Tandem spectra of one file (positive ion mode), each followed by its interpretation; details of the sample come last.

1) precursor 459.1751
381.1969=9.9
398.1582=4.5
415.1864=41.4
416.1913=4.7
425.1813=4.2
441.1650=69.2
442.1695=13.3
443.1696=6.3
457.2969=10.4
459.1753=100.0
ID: Precursor loses H2O to 441.1650, CO2 to 415.1864. Tentative formulas, best first: C27H27N2O3S+, score 0.18. Observed at 1285 s.

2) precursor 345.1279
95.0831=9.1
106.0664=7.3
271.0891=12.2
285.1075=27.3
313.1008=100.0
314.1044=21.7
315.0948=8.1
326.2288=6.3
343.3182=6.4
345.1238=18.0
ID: Precursor loses CH4O to 313.1008, C2H4O2 to 285.1075. Tentative formulas, best first: C18H21N2O3S+, score 0.36. Observed at 1287 s.

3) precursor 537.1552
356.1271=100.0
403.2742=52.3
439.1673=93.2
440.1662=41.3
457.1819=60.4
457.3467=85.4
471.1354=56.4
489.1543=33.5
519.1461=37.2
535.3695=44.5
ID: Precursor loses H2O to 519.1461, HPO3 to 457.1819. Observed at 1332 s.

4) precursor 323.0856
261.0495=4.8 "C16H9N2S+ (C2H6O2 lost)"
262.0570=3.7
271.0854=8.6 "C18H11N2O+ (H4OS lost)"
272.0909=4.8
280.0663=1.8
303.0591=2.3
305.0738=13.3 "C18H13N2OS+ (H2O lost)"
306.0763=2.6
307.0604=2.9
323.0859=100.0 "C18H15N2O2S+ (precursor)"
ID: Likely formula C18H14N2O2S ([M+H]+, ion C18H15N2O2S+). Estimated probability 0.90. Observed at 1336 s.

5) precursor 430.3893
311.2934=100.0 "C20H39O2+"
312.2950=20.5
430.3875=97.0 "C25H52NO4+ (precursor)"
ID: [M]+ of C25H52NO4; a weak lead is bis(2-hydroxyethyl)-methyl-(2-octadecanoyloxyethyl)azanium, CCCCCCCCCCCCCCCCCC(=O)OCC[N+](C)(CCO)CCO or something close to it. Estimated probability 0.62. Observed at 1348 s.
Ranked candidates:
bis(2-hydroxyethyl)-methyl-(2-octadecanoyloxyethyl)azanium, CCCCCCCCCCCCCCCCCC(=O)OCC[N+](C)(CCO)CCO as [M]+ (62%)
2-(2-prop-2-enoxyethoxy)ethyl octadecanoate, C=CCOCCOCCOC(=O)CCCCCCCCCCCCCCCCC as [M+NH4]+ (4%)
2-[2-[2-(methylamino)ethoxy]ethoxy]ethyl octadecanoate, CCCCCCCCCCCCCCCCCC(=O)OCCOCCOCCNC as [M+H]+ (3%)
not listed (31%)

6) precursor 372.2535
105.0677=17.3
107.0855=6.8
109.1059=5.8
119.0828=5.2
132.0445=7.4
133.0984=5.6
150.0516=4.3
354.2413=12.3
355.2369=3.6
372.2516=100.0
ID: Precursor loses H2O to 354.2413. Small ions: 107.0855 C8H11+. Observed at 1360 s.

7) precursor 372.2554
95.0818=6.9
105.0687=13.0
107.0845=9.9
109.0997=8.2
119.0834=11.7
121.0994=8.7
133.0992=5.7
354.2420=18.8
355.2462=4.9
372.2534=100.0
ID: Precursor loses H2O to 354.2420. Observed at 1372 s.

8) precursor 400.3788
105.0701=4.3 "C8H9+"
132.0405=4.1
311.2939=100.0 "C20H39O2+ (C4H11NO lost)"
312.2997=20.0
400.3754=92.4 "C24H50NO3+ (precursor)"
ID: Composition C24H50NO3+; not identified further. This scan alone may not settle the call. Estimated probability 0.97. Observed at 1378 s.
Ranked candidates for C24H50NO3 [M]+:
2-hydroxyethyl-dimethyl-(2-octadecanoyloxyethyl)azanium, CCCCCCCCCCCCCCCCCC(=O)OCC[N+](C)(C)CCO (42%)
not listed (58%)

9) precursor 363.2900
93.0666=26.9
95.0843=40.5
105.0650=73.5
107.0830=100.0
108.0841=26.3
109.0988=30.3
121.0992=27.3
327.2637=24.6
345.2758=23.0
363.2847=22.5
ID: Precursor loses H2O to 345.2758. Observed at 1403 s.

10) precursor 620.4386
121.0625=5.3 "C8H9O+"
133.0840=4.4 "C6H13O3+"
277.2175=8.8 "C18H29O2+"
321.2437=7.7
491.2831=17.5 "C24H43O10+"
492.2856=4.2
603.4119=60.9 "C32H59O10+ (NH3 lost)"
604.4130=26.1
605.4158=5.9
620.4365=100.0 "C32H62NO10+ (precursor)"
ID: Tentatively Igepal CA, CC(C)(C)CC(C)(C)c1ccc(OCCOCCOCCOCCOCCOCCOCCOCCOCCO)cc1 (C32H58O10, [M+NH4]+). Estimated probability 0.51. Observed at 1421 s.
Ranked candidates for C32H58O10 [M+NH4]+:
Igepal CA, CC(C)(C)CC(C)(C)c1ccc(OCCOCCOCCOCCOCCOCCOCCOCCOCCO)cc1 (51%)
not listed (49%)

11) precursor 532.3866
121.0628=6.8 "C8H9O+"
277.2153=26.9 "C18H29O2+"
315.1808=8.6 "C16H27O6+"
321.2415=19.9
359.2057=5.5 "C18H31O7+"
403.2320=69.9 "C20H35O8+"
404.2374=15.3
515.3575=100.0 "C28H51O8+ (NH3 lost)"
516.3615=24.3
532.3838=32.1 "C28H54NO8+ (precursor)"
ID: Tentatively CC(C)(C)CC(C)(C)c1ccc(OCCOCCOCCOCCOCCOCCOCCO)cc1 (C28H50O8, [M+NH4]+). Likely class: Benzene and substituted derivatives. Estimated probability 0.63. Observed at 1432 s.
Ranked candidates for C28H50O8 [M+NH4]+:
CC(C)(C)CC(C)(C)c1ccc(OCCOCCOCCOCCOCCOCCOCCO)cc1 (63%)
CCCCCC(C)(C)c1ccc(OCCOCCOCCOCCOCCOCCOCCO)cc1 (3%)
not listed (34%)

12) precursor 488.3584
121.0610=7.0
277.2158=28.7
278.2138=5.7
315.1772=5.8 "C16H27O6+"
321.2425=8.0
359.2057=100.0 "C18H31O7+ (*c1ccc(OCCOCCOCCOCCOCCOCCO)cc1)"
360.2090=19.9
471.3302=58.6 "C26H47O7+ (NH3 lost)"
472.3343=14.9
488.3521=10.1 "C26H50NO7+ (precursor)"
ID: Likely CC(C)(C)CC(C)(C)c1ccc(OCCOCCOCCOCCOCCOCCO)cc1 (C26H46O7, [M+NH4]+). Estimated probability 0.73. Observed at 1438 s.
Ranked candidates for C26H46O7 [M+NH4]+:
CC(C)(C)CC(C)(C)c1ccc(OCCOCCOCCOCCOCCOCCO)cc1 (73%)
not listed (27%)

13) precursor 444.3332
121.0619=6.6
133.0859=4.0
277.2180=12.4
315.1797=100.0 "C16H27O6+ (*c1ccc(OCCOCCOCCOCCOCCO)cc1)"
316.1840=16.4
427.3025=34.1 "C24H43O6+ (NH3 lost)"
428.3122=8.3
ID: Likely CC(C)(C)CC(C)(C)c1ccc(OCCOCCOCCOCCOCCO)cc1 (C24H42O6, [M+NH4]+). Estimated probability 0.74. Observed at 1441 s.
Ranked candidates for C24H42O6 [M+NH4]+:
CC(C)(C)CC(C)(C)c1ccc(OCCOCCOCCOCCOCCO)cc1 (74%)
not listed (26%)

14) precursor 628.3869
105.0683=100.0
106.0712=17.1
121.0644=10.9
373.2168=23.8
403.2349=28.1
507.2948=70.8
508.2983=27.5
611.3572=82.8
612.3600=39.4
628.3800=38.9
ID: Precursor loses NH3 to 611.3572. Observed at 1447 s.

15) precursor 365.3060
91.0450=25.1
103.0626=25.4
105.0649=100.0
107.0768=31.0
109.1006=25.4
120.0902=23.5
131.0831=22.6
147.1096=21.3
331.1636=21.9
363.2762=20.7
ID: Not annotated. Observed at 1447 s.

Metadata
Sample origin: Streptomyces
Acquired on: micrOTOF-Q II
This injection: method: C18 reverse phase, ESI positive, micrOTOF-Q II; medium: A1 liquid medium; insecticidal activity class: C; extract: ethyl acetate; material: bacterial culture extract; setting: deep sea
Title: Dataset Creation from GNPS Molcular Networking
Keywords: Marine, Bacteria
